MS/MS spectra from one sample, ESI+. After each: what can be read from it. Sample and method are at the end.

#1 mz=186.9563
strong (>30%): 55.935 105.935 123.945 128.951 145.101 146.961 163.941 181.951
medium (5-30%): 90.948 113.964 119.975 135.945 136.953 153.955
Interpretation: Reads as inorganic or metal-containing ion. RT = 9.5 min

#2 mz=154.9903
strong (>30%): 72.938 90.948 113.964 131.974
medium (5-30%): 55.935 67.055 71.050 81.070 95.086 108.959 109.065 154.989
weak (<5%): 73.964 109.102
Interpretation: Reads as inorganic or metal-containing ion. RT = 9.6 min

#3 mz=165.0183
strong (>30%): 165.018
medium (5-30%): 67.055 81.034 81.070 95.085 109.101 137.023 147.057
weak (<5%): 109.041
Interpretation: Precursor loses CO to 137.023. No confident formula. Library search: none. RT = 9.7 min

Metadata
Mass spectrometer: Q Exactive HF
Study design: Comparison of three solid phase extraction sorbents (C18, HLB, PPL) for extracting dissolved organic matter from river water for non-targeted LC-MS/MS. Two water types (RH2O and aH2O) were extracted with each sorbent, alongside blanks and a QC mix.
Run type: blank
Data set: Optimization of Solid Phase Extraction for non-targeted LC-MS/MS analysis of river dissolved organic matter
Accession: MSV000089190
